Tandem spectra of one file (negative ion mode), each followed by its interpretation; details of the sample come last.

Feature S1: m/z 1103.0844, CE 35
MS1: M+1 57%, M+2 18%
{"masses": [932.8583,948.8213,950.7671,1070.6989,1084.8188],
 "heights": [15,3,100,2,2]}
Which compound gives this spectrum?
Tentative composition C48H31O31-. This scan alone may not settle the call. Much of the strong signal is not assigned to this ion. Elutes at 20.8 min.

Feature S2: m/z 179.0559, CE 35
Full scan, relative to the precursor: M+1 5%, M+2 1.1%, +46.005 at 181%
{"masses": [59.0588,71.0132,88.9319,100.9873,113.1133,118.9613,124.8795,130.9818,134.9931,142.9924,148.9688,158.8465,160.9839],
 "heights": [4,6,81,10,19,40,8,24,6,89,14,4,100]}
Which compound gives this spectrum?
Tentative composition C6H11O6-. This scan alone may not settle the call. Much of the strong signal is not assigned to this ion. Elutes at 20.8 min.

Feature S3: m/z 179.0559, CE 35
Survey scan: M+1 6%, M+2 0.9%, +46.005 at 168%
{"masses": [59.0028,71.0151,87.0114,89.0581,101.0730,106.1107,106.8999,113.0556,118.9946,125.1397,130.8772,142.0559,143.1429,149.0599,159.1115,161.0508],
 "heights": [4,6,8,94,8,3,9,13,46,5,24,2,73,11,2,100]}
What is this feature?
Tentative composition C6H11O6-. This ion alone may not settle the call. Much of the strong signal is not assigned to this ion. Elutes at 21.3 min.

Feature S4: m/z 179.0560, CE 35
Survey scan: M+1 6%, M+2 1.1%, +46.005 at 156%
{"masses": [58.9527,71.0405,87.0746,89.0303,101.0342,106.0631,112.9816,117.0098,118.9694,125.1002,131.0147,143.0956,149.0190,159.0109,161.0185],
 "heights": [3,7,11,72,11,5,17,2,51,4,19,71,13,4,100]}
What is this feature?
Tentative composition C6H11O6-. This ion alone may not settle the call. Much of the strong signal is not assigned to this ion. Elutes at 21.5 min.

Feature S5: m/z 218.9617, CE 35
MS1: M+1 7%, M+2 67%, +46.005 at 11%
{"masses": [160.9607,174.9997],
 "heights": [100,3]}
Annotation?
The ion is C8H5Cl2O3-. Much of the strong signal is not assigned to this ion. Elutes at 21.8 min.

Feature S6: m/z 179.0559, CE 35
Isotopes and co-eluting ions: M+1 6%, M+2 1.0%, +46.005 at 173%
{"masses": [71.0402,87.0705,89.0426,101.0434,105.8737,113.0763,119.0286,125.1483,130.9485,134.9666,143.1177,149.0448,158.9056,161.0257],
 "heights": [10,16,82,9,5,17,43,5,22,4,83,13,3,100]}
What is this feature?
Tentative composition C6H11O6-. This ion alone may not settle the call. Much of the strong signal is not assigned to this ion. Elutes at 22.1 min.

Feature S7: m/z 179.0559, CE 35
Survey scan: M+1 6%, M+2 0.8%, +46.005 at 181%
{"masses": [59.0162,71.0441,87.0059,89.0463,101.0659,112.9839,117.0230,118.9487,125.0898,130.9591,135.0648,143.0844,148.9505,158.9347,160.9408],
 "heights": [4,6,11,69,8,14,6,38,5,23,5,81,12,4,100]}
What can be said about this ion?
Tentative composition C6H11O6-. This ion alone may not settle the call. Much of the strong signal is not assigned to this ion. Elutes at 22.1 min.

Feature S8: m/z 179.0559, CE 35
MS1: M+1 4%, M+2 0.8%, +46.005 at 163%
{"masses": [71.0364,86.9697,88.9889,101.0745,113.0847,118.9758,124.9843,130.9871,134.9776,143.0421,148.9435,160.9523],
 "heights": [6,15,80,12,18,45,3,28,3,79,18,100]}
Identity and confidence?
Tentative composition C6H11O6-. This ion alone may not settle the call. Much of the strong signal is not assigned to this ion. Elutes at 22.2 min.

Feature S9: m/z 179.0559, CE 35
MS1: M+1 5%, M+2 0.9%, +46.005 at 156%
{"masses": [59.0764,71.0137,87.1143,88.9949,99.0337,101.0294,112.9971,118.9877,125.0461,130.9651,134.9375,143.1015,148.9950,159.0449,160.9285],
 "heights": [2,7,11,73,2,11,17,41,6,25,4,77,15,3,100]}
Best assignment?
Tentative composition C6H11O6-. This ion alone may not settle the call. Much of the strong signal is not assigned to this ion. Elutes at 22.2 min.

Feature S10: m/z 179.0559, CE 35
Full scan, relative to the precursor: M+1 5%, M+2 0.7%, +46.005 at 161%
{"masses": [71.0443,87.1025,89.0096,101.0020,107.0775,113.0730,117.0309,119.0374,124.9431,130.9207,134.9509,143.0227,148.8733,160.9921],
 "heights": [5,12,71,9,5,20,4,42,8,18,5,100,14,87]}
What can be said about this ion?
Tentative composition C6H11O6-. This ion alone may not settle the call. Much of the strong signal is not assigned to this ion. Elutes at 22.2 min.

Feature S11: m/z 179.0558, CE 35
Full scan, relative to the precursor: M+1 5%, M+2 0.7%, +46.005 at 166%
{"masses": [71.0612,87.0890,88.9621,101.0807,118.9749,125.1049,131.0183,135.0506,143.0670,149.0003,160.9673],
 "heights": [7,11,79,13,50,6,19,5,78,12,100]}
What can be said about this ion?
Tentative composition C6H11O6-. This ion alone may not settle the call. Much of the strong signal is not assigned to this ion. Elutes at 22.3 min.

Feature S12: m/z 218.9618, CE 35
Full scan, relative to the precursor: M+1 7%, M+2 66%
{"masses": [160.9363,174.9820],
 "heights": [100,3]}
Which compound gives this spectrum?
The ion is C8H5Cl2O3-. This scan alone may not settle the call. Much of the strong signal is not assigned to this ion. Elutes at 22.3 min.

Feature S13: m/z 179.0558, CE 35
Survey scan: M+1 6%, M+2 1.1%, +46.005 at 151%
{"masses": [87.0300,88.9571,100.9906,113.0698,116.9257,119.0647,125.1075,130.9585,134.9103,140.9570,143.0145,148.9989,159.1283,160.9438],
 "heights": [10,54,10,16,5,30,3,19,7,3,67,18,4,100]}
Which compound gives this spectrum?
Tentative composition C6H11O6-. This ion alone may not settle the call. Much of the strong signal is not assigned to this ion. Elutes at 22.4 min.

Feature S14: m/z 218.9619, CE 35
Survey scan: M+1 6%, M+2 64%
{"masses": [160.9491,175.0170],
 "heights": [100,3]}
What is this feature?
The ion is C8H5Cl2O3-. This scan alone may not settle the call. Much of the strong signal is not assigned to this ion. Elutes at 22.4 min.

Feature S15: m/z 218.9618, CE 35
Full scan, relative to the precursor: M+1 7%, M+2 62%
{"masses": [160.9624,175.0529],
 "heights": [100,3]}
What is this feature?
The ion is C8H5Cl2O3-. Much of the strong signal is not assigned to this ion. Elutes at 22.5 min.

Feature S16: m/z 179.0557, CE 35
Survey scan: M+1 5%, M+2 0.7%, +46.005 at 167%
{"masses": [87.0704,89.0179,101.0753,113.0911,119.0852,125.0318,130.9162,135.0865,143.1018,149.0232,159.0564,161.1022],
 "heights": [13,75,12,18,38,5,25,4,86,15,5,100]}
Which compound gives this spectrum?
Tentative composition C6H11O6-. This ion alone may not settle the call. Much of the strong signal is not assigned to this ion. Elutes at 22.5 min.

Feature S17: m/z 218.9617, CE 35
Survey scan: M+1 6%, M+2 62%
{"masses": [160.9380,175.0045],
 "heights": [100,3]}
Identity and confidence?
The ion is C8H5Cl2O3-. This scan alone may not settle the call. Much of the strong signal is not assigned to this ion. Elutes at 22.5 min.

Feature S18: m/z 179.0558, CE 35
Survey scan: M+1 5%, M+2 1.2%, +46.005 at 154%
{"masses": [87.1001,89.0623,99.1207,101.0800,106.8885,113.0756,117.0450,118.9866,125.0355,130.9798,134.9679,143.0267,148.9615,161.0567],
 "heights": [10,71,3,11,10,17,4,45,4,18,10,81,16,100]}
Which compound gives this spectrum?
Tentative composition C6H11O6-. This ion alone may not settle the call. Much of the strong signal is not assigned to this ion. Elutes at 22.5 min.

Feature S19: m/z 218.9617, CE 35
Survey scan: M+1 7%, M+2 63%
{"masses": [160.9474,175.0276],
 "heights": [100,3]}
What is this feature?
Tentative composition C8H5Cl2O3-. Much of the strong signal is not assigned to this ion. Elutes at 22.5 min.

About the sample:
Listed for the study as a whole: Jatropha curcas, blank sample
Instrument: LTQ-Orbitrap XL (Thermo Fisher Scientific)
Sample: isolate: KDRI2022_SE15_JC0003; tissue: fruit; organism: Jatropha curcas
Study: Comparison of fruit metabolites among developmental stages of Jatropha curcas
